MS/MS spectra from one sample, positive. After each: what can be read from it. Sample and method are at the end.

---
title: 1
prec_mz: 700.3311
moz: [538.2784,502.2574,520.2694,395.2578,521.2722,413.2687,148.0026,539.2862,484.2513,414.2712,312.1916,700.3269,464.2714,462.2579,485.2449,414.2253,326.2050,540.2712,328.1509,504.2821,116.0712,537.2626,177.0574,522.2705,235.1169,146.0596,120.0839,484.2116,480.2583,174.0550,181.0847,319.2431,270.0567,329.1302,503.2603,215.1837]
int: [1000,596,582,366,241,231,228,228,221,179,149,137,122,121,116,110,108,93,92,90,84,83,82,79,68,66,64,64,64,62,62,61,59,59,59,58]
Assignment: [M+Na]+ of C32H55NO12S; a weak lead is CC(CCC(=O)NCCS(=O)(=O)O)C1CCC2C3C(O)CC4CC(OC5OC(CO)C(O)C(O)C5O)CCC4(C)C3CC(O)C12C or something close to it. Elutes at 260 s.
Annotated peaks: 538.2784 C26H45NNaO7S+ (loss of C6H10O5) | 520.2694 C26H43NNaO6S+ (loss of C6H12O6) | 504.2821 C21H46NO10S+ (loss of C11H9NaO2) | 502.2574 C26H41NNaO5S+ (loss of C6H14O7) | 484.2116 C21H35NNaO10+ | 462.2579 C24H39NaO7+• | 414.2712 C24H39NaO4+• | 328.1509 C17H23NNaO4+ | 312.1916 C18H27NNaO2+ | 235.1169 C10H19O6+ | 181.0847 C10H13O3+ | 177.0574 C7H13O3S+ | 146.0596 C9H8NO+ | 120.0839 C5H14NS+

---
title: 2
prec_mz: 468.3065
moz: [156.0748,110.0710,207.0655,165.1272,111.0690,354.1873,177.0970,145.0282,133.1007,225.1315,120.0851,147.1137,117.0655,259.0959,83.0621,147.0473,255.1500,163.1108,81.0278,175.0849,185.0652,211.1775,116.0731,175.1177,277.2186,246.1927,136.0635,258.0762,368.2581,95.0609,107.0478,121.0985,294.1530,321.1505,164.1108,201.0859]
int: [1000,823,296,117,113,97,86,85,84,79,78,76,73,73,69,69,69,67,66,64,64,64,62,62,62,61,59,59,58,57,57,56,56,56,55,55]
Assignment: Tentative composition C24H42N3O6+. Elutes at 258 s.

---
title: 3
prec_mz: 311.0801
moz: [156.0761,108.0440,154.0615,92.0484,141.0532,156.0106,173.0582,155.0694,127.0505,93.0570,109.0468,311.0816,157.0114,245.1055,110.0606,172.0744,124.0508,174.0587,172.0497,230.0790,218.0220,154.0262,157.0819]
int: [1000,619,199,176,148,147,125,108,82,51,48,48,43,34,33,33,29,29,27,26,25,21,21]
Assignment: [M+H]+ of C12H14N4O4S, probably Sulfadimethoxine, COc1cc(NS(=O)(=O)c2ccc(N)cc2)nc(OC)n1. Likely class: Benzene and substituted derivatives. Elutes at 255 s.
Annotated peaks: 311.0816 C12H15N4O4S+ (precursor) | 156.0761 C6H10N3O2+ (piece *Nc1cc(OC)nc(OC)n1) | 156.0106 C6H6NO2S+ (piece *S(=O)(=O)c1ccc(N)cc1) | 155.0694 C8H11O3+ (loss of C4H4N4OS) | 141.0532 C7H9O3+ (loss of C5H6N4OS) | 127.0505 C5H7N2O2+ (loss of C7H8N2O2S) | 108.0440 C6H6NO+ | 92.0484 C6H6N+ (piece *c1ccc(N)cc1)
Structure candidates for C12H14N4O4S [M+H]+, most likely first: Sulfadimethoxine, COc1cc(NS(=O)(=O)c2ccc(N)cc2)nc(OC)n1: 0.76 | sulphamoprine, COc1cc(OC)nc(NS(=O)(=O)c2ccc(N)cc2)n1: 0.09 | Sulfadoxine, COc1ncnc(NS(=O)(=O)c2ccc(N)cc2)c1OC: 0.05 | not listed: 0.10

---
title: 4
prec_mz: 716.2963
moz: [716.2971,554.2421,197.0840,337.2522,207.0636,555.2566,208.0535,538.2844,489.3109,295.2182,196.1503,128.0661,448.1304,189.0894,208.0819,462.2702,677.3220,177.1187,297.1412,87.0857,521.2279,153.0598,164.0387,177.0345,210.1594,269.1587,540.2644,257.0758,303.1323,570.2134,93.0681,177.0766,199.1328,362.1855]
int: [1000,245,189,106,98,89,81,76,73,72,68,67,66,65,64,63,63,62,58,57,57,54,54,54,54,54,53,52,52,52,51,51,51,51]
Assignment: Neutral losses: C6H10O5 to 554.2421, C6H8O6 to 540.2644. No formula scored well. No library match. Elutes at 260 s.

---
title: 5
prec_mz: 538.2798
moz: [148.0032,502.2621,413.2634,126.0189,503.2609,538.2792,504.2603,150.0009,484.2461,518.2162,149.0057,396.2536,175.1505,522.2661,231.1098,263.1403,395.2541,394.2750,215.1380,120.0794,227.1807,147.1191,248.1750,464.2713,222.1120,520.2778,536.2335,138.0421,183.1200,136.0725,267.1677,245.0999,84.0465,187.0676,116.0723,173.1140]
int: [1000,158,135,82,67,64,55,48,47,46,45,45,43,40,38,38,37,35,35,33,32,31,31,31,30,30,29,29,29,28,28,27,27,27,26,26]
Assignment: C26H45NNaO7S+; most likely C26H45NO7S as [M+Na]+. No structure assigned. Likely class: Steroids and steroid derivatives. Elutes at 254 s.
Annotated peaks: 538.2792 C26H45NNaO7S+ (precursor) | 413.2634 C24H38NaO4+ (loss of C2H7NO3S) | 175.1505 C10H23S+ | 126.0189 C5H4NO3+
Structure candidates for C26H45NO7S [M+Na]+, most likely first: taurohyocholic acid, CC(CCC(=O)NCCS(=O)(=O)O)C1CCC2C3C(O)C(O)C4CC(O)CCC4(C)C3CCC12C: 0.10 | CC(CCC(=O)NCCS(=O)(=O)O)C1CCC2C3C(O)CC4CC(O)CCC4(C)C3(O)CCC12C: 0.04 | CC(CCC(=O)NCCS(=O)(=O)O)C1CCC2C3(O)CCC4CC(O)CCC4(C)C3CC(O)C12C: 0.03 | not listed: 0.83

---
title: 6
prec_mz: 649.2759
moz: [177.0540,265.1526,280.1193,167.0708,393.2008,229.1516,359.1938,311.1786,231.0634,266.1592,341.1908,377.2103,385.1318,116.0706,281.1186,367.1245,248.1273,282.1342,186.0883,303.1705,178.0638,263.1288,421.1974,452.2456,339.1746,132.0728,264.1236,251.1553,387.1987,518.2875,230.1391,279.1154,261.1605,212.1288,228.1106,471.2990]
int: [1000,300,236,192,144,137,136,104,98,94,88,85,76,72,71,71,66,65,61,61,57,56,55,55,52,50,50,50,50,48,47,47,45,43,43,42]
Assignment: C35H41N2O10+; most likely C35H40N2O10 as [M+H]+. No structure assigned. A better scan would help confirm this. Elutes at 258 s.
Annotated peaks: 518.2875 C32H40NO5+ (loss of C3HNO5) | 471.2990 C31H39N2O2+ (loss of C4H2O8) | 393.2008 C20H29N2O6+ | 387.1987 C19H31O8+ | 377.2103 C25H29O3+ | 359.1938 C20H27N2O4+ | 341.1908 C13H29N2O8+ | 303.1705 C17H23N2O3+ | 280.1193 C17H16N2O2+• | 279.1154 C22H15+ | 266.1592 C11H24NO6+ | 265.1526 C14H21N2O3+ | 248.1273 C14H18NO3+ | 231.0634 C13H11O4+ | 178.0638 C13H8N+ | 177.0540 C10H9O3+ | 116.0706 C5H10NO2+

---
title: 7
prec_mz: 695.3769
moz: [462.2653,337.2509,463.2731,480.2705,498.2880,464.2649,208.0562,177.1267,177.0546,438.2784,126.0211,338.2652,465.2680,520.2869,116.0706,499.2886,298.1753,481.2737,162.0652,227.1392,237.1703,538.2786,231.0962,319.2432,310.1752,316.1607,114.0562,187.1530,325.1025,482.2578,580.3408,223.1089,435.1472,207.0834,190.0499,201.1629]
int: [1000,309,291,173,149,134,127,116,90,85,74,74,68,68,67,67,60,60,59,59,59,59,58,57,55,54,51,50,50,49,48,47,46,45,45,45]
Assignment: Tentative composition C32H59N2O12S+. A better scan would help confirm this. Elutes at 260 s.

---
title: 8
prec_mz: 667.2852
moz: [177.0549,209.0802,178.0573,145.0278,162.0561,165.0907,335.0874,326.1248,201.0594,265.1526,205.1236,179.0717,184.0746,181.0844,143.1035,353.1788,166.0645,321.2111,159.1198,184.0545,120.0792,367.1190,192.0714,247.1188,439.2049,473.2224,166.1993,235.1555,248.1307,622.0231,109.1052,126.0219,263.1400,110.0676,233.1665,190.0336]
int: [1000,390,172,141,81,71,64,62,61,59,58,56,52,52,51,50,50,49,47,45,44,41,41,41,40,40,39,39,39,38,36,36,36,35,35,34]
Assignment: Tentative composition C35H43N2O11+. Elutes at 257 s.

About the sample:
Source: Mus musculus
Mass spectrometer: maXis
Preparation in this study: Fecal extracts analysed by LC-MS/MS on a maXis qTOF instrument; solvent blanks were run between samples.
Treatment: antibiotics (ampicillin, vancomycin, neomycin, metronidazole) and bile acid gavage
Method: maXis qTOF, LC-MS/MS
Material: feces
Time: week 1
Title: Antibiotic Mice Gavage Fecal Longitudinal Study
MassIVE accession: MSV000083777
